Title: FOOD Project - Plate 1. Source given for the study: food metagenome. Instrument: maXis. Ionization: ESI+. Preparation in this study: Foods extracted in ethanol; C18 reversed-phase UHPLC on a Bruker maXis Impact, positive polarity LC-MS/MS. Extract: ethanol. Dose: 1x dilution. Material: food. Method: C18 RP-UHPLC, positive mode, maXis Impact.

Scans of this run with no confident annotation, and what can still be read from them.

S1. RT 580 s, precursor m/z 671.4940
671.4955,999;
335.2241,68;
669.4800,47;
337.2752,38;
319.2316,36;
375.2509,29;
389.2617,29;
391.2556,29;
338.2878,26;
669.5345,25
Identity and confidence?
Ion formula probably C39H68NaO7+. This ion alone may not settle the call.

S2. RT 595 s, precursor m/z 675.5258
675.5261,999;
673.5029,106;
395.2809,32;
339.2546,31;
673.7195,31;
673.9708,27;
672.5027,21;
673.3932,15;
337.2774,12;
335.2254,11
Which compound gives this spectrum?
Candidate ion formulas, none certain: C41H71O7+ (score 0.09, explains 69%).

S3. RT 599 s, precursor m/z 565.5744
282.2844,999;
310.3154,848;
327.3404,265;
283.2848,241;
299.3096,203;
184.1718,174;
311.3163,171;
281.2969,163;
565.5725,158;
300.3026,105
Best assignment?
Composition C36H73N2O2+; not identified further. A better scan would help confirm this. Much of the strong signal is not assigned to this ion.

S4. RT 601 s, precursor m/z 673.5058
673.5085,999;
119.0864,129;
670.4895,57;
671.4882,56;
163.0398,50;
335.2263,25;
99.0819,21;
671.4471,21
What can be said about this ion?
Ion formula probably C39H70NaO7+. This ion alone may not settle the call.
Peak formulas, by exact mass: 99.0819 C6H11O+; 119.0864 C9H11+; 163.0398 C9H7O3+; 335.2263 C20H31O4+; 673.5085 precursor

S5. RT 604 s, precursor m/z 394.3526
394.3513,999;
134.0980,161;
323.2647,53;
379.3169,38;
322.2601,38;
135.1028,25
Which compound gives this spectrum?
Tentatively DODPA, CC(C)(C)CC(C)(C)c1ccc(Nc2ccc(C(C)(C)CC(C)(C)C)cc2)cc1 (C28H43N, [M+H]+). A better scan would help confirm this.
Ranked candidates for C28H43N [M+H]+: 0.57 DODPA, CC(C)(C)CC(C)(C)c1ccc(Nc2ccc(C(C)(C)CC(C)(C)C)cc2)cc1; 0.10 CCCCCC(C)(C)c1ccc(Nc2ccc(C(C)(C)CCCCC)cc2)cc1; 0.03 CCC(C)(C)C(C)(C)c1ccc(Nc2ccc(C(C)(C)C(C)(C)CC)cc2)cc1; 0.30 none of these
Peak formulas, by exact mass: 134.0980 C9H12N+; 394.3513 precursor

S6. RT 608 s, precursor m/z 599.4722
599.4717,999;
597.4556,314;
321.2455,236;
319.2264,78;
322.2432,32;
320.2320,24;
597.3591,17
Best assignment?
C36H64NaO5+; most likely C36H64O5 as [M+Na]+. No structure assigned.

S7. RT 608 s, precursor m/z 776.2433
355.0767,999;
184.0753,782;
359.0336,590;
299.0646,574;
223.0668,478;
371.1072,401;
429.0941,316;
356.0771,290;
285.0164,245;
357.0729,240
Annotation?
Reads as siloxane background ion.

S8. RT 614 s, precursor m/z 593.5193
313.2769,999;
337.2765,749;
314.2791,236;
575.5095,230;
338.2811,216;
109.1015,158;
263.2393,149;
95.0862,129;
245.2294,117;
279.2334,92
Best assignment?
Ion formula probably C37H69O5+.
Peak formulas, by exact mass: 95.0862 C7H11+; 109.1015 C8H13+; 245.2294 C18H29+; 263.2393 C18H31O+; 279.2334 C18H31O2+; 313.2769 C19H37O3+; 337.2765 C21H37O3+; 575.5095 C37H67O4+ loss of H2O
